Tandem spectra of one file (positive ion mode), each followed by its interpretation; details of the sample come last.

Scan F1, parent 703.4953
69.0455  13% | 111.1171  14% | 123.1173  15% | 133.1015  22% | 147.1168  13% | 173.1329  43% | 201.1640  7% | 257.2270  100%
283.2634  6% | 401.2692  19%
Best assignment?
Best ion formula, uncertain: C45H67O6+. This ion alone may not settle the call. RT = 19.8 min

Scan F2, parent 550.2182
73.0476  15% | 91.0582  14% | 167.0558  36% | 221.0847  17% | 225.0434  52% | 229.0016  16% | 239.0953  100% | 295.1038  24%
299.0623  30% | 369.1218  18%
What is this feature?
Reads as siloxane background ion. RT = 19.8 min

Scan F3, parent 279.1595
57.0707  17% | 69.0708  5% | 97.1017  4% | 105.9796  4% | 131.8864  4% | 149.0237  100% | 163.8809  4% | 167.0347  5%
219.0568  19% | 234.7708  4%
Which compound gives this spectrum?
Likely Dibutyl phthalate, CCCCOC(=O)c1ccccc1C(=O)OCCCC or a close isomer (C16H22O4, [M+H]+). Class: Benzene and substituted derivatives. RT = 19.8 min.
Candidates for C16H22O4 [M+H]+, with the chance of each: Dibutyl phthalate, CCCCOC(=O)c1ccccc1C(=O)OCCCC, p=79%; Diisobutyl phthalate, CC(C)COC(=O)c1ccccc1C(=O)OCC(C)C, p=6%; none of these, p=15%

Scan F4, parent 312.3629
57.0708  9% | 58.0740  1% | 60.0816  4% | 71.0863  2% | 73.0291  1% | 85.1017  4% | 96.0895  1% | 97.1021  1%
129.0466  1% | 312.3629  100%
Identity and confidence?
Small ions: 97.1021 C7H13+, 85.1017 C6H13+, 71.0863 C5H11+, 60.0816 C3H10N+, 57.0708 C4H9+. Tentative formulas, best first: C21H46N+, score 0.82. RT = 19.8 min

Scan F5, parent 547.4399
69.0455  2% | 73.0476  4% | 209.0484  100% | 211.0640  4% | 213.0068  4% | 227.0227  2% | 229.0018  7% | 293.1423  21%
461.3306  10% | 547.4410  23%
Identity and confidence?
Tentative formulas, best first: C33H60N2O2P+, score 0.16. RT = 19.8 min

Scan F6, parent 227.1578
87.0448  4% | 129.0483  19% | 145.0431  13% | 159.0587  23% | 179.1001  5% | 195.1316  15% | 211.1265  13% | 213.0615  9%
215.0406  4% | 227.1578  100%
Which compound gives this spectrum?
Precursor loses CH4O to 195.1316. RT = 19.8 min

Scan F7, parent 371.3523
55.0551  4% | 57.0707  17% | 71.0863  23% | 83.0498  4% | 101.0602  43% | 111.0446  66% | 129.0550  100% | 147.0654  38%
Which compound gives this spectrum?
Small ions: 129.0550 C6H9O3+, 111.0446 C6H7O2+, 101.0602 C5H9O2+, 71.0863 C5H11+, 57.0707 C4H9+. Tentative formulas, best first: C23H47O3+, score 0.90. The first would be C23H46O3 as [M+H]+. RT = 19.8 min

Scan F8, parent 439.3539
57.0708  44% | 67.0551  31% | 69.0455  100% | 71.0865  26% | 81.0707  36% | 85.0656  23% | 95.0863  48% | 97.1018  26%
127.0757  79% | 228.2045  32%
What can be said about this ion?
Small ions: 127.0757 C7H11O2+, 95.0863 C7H11+, 81.0707 C6H9+, 69.0455 C3H5N2+, 57.0708 C4H9+. Tentative formulas, best first: C25H47N2O4+, score 0.78. The first would be C25H46N2O4 as [M+H]+. RT = 19.8 min

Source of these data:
Acquired on: Q Exactive
Run type: blank
Data set: Tiny Earth JGI strains Batch 1
